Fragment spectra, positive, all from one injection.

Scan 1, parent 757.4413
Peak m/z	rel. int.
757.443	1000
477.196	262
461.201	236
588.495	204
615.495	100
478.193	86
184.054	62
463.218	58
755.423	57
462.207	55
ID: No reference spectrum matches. No confident formula. Observed at 458 s.

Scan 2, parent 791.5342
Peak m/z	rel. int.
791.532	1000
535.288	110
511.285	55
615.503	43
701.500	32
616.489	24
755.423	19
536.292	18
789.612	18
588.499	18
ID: Ion formula probably C45H75O11+. Another ion of the same compound would help confirm this. (p = 0.70). Observed at 460 s.
Assigned peaks: 791.532 precursor; 701.500 C42H69O8+; 535.288 C29H43O9+

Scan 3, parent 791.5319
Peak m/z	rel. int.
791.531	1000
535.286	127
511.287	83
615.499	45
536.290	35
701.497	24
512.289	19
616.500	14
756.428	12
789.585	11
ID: Ion formula probably C45H75O11+. Another ion of the same compound would help confirm this. Observed at 461 s.

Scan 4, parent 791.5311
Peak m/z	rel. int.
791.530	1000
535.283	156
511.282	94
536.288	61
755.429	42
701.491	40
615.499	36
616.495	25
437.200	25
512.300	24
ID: Ion formula probably C45H75O11+. Another ion of the same compound would help confirm this. Observed at 464 s.

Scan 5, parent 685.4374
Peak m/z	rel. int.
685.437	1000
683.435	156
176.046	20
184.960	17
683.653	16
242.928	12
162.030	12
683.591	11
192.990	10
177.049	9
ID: Ion formula probably C42H63NaO4P+. Another ion of the same compound would help confirm this. Observed at 503 s.

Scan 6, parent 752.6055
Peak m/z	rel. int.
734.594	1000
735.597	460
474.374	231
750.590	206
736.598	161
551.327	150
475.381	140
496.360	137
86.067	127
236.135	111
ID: Ion formula probably C44H82NO8+. This spectrum alone may not be enough to confirm it. (p = 0.62). Observed at 508 s.
Assigned peaks: 734.594 C44H80NO7+; 475.381 C30H51O4+

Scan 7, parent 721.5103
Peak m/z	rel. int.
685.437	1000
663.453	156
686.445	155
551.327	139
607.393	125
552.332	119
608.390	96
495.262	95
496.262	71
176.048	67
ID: Ion formula probably C44H70N2O4P+. Another ion of the same compound would help confirm this. Much of the strong signal is not assigned to this ion. Observed at 512 s.

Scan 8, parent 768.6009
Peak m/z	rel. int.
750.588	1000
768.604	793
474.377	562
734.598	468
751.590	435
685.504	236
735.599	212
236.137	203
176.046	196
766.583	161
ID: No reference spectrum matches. No confident formula. Mass differences fit H2O to 750.588. Observed at 521 s.

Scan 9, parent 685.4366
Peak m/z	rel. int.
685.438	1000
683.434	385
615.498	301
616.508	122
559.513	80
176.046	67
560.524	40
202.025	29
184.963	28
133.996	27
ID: Ion formula probably C42H63NaO4P+. Another ion of the same compound would help confirm this. Observed at 522 s.

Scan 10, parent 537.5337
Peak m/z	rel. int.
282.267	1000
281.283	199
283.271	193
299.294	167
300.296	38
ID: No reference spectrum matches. Formula candidates: C34H69N2O2+, score 0.12. Observed at 523 s.

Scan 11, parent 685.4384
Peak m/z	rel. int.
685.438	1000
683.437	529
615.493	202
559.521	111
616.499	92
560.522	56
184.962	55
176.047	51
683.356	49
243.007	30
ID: Ion formula probably C42H63NaO4P+. Another ion of the same compound would help confirm this. Observed at 523 s.

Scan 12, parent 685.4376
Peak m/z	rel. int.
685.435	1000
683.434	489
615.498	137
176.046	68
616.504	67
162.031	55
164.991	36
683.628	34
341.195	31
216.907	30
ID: Ion formula probably C42H63NaO4P+. Another ion of the same compound would help confirm this. Observed at 526 s.

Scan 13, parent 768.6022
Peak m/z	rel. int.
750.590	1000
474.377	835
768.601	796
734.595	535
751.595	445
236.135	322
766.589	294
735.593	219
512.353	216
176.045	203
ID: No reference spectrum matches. No confident formula. Mass differences fit H2O to 750.590. Observed at 528 s.

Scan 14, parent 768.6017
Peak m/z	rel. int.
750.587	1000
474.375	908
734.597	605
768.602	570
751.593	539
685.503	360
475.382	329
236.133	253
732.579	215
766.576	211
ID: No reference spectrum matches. No confident formula. Mass differences fit H2O to 750.587, 2 H2O to 732.579. Observed at 541 s.

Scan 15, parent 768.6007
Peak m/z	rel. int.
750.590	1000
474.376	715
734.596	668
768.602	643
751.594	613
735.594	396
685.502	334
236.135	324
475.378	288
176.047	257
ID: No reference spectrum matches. No confident formula. Mass differences fit H2O to 750.590. Observed at 543 s.

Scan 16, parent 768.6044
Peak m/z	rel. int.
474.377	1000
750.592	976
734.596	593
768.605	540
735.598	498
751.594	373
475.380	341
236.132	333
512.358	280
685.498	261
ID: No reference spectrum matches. No confident formula. Mass differences fit H2O to 750.592. Observed at 544 s.

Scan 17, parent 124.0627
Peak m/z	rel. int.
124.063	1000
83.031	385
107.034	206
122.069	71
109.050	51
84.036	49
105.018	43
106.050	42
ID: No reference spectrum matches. No confident formula. Observed at 556 s.

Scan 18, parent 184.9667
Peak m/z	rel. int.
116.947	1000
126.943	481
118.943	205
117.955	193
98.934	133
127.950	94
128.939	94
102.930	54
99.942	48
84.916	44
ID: Reads as inorganic or metal-containing ion. (p = 0.80). Observed at 563 s.

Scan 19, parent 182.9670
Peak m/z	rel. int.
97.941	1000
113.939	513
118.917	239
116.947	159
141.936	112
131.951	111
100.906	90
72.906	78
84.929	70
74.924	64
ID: Reads as inorganic or metal-containing ion. (p = 0.80). Observed at 593 s.

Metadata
Sample origin: Clavulina coralloides
MS platform: impact HD
Study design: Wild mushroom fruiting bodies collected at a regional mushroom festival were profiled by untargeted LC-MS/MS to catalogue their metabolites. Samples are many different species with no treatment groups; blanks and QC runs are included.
Extract: methanol
Material: mushroom fruiting body tissue
Setting: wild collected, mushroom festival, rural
Data set: Mount Pisgah Mushrooms 2019 Samples
Repository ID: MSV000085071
